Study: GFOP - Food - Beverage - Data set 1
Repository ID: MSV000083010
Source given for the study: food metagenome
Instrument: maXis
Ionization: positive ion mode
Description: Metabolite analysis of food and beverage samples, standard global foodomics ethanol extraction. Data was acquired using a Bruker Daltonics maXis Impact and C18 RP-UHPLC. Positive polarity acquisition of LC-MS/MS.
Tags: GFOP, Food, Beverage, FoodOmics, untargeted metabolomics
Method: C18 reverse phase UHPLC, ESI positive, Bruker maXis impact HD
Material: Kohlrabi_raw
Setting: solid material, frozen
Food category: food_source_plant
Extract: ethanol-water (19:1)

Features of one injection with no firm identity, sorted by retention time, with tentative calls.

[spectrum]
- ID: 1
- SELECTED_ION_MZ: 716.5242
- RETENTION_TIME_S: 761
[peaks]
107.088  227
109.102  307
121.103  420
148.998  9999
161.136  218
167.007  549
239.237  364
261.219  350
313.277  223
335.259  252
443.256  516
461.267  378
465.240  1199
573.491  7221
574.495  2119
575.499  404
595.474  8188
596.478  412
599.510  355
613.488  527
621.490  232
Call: Best ion formula, uncertain: C39H75NO8P+. Estimated probability 0.76.
Annotated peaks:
443.256: C23H40O6P+
595.474: C35H66NO4P+•

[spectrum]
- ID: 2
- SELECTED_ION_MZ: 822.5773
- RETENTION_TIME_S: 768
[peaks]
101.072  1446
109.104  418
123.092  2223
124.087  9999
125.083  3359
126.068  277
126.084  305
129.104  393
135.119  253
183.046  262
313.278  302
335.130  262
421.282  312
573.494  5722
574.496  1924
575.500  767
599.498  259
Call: Fragments with one fitting formula: 123.092 C7H11N2+, 101.072 C4H9N2O+.

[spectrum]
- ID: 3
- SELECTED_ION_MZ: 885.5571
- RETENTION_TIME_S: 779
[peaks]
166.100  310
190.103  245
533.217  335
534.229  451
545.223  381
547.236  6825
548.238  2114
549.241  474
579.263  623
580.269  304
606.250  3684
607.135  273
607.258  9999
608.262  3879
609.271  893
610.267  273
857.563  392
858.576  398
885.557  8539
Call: Likely formula C55H72N4O6 ([M+H]+, ion C55H73N4O6+). Class: Tetrapyrroles and derivatives. Estimated probability 0.90.
Annotated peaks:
534.229: C34H32NO5+
547.236: C33H31N4O4+
579.263: C34H35N4O5+
606.250: C35H34N4O6+•
607.258: C35H35N4O6+
609.271: C35H37N4O6+
885.557: C55H73N4O6+ (precursor)
Possible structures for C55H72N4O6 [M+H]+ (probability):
C=CC1=C(C)C2=NC1=CC1=NC(=C(CC)C1=CO)C=c1[nH]c3c(c1C)C(=O)C(C(=O)OC)C=3C1=NC(=C2)C(C)C1CCC(=O)OCC=C(C)CCCC(C)CCCC(C)CCCC(C)C 0.30
C=CC1=C(C)C2=NC1=CC1=NC(=CC3=NC4=C(C5=NC(=C2)C(C)C5CCC(=O)OCC=C(C)CCCC(C)CCCC(C)CCCC(C)C)C(O)(C(=O)OC)C(=O)C4=C3C)C(CC)=C1C 0.07
C=CC1=C2C=C3N=C(C=c4[nH]c5c(c4C)C(=O)C(C(=O)OC)C=5C4=NC(=CC(=N2)C1=CO)C(C)C4CCC(=O)OCC=C(C)CCCC(C)CCCC(C)CCCC(C)C)C(CC)=C3C 0.04
other 0.59

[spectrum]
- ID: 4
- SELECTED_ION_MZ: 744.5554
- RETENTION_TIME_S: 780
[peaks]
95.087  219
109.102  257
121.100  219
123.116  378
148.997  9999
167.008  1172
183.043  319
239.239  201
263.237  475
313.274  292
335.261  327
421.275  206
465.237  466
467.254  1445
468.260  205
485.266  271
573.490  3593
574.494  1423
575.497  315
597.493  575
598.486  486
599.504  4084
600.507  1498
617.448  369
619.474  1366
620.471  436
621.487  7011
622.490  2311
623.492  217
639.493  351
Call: Best ion formula, uncertain: C41H79NO8P+. Another ion of the same compound would help confirm this. Estimated probability 0.78.
Annotated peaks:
263.237: C18H31O+
599.504: C39H67O4+
621.487: C34H70O7P+

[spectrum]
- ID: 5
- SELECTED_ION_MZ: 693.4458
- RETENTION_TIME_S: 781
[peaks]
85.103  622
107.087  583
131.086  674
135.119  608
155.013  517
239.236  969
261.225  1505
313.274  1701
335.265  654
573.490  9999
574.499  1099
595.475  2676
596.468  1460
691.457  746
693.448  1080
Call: Best ion formula, uncertain: C37H67NaO8P+. A better scan would help confirm this.

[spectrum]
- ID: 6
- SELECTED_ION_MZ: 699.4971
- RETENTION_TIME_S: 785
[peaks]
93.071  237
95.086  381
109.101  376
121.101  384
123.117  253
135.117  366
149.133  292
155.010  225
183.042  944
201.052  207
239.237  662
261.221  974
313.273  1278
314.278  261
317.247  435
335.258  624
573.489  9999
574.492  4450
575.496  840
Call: Tentatively CCC=CCC=CCC=CCCCCCCCC(=O)OC(COC(=O)CCCCCCCCCCCCCCC)COP(=O)(O)OCC or a related isomer (C39H71O8P, [M+H]+). Class: Glycerophospholipids. Estimated probability 0.68.
Annotated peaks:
183.042: C5H12O5P+
239.237: C16H31O+
261.221: C18H29O+
313.273: C19H37O3+
317.247: C21H33O2+
335.258: C21H35O3+
573.489: C37H65O4+
Possible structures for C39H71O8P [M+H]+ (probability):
CCC=CCC=CCC=CCCCCCCCC(=O)OC(COC(=O)CCCCCCCCCCCCCCC)COP(=O)(O)OCC 0.68
CCC=CCC=CCC=CCCCCCCCC(=O)OCC(COP(=O)(O)OCC)OC(=O)CCCCCCCCCCCCCCC (in silico) 0.04
other 0.28

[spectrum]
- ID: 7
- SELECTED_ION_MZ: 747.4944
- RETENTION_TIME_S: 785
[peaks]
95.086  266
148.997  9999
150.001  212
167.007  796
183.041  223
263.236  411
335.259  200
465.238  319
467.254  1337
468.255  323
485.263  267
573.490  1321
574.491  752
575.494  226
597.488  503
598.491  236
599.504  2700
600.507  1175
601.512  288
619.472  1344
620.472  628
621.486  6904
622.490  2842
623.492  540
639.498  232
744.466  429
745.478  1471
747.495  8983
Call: Tentatively CCCCCC=CCC=CCCCCCCCC(=O)OCC(COP(=O)(O)OCC)OC(=O)CCCCCCCC=CCC=CCCCCC or a related isomer (C41H73O8P, [M+Na]+). Class: Glycerophospholipids. Estimated probability 0.51.
Annotated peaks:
148.997: C2H7NaO4P+
167.007: C2H9NaO5P+
263.236: C18H31O+
573.490: C37H65O4+
747.495: C41H73NaO8P+ (precursor)
Possible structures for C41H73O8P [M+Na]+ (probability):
CCCCCC=CCC=CCCCCCCCC(=O)OCC(COP(=O)(O)OCC)OC(=O)CCCCCCCC=CCC=CCCCCC 0.51
CCCC=CCC=CCCCCCCCC(=O)OCC(COP(=O)(O)OCC)OC(=O)CCCCCCCCCC=CCC=CCCCCC 0.07
CCCCC=CCC=CCCCCCCCC(=O)OCC(COP(=O)(O)OCC)OC(=O)CCCCCCCC=CCC=CCCCCCC 0.03
other 0.39

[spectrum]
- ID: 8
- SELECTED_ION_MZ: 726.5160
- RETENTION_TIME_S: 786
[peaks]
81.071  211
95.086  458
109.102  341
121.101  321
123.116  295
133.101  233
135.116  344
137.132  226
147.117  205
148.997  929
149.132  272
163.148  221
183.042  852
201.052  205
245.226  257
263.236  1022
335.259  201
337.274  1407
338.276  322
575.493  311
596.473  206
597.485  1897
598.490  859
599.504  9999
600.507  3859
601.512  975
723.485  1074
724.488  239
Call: Tentatively CCC=CCC=CCC=CCCCCCC(=O)OC(COC(=O)CCCCCCCCCC=CCCCCCCCC)COP(=O)(O)OCC or a related isomer (C41H73O8P, [M+H]+). What was isolated is the M+1 isotope of that ion. Estimated probability 0.51.

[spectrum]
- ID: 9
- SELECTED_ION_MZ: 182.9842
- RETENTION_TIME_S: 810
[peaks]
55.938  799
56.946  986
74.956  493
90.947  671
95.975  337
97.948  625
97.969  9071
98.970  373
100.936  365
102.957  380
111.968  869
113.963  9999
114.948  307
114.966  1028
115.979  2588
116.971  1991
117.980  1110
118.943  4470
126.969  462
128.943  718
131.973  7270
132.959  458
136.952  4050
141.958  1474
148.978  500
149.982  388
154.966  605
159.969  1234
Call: Likely inorganic or metal-containing ion. Estimated probability 0.80.
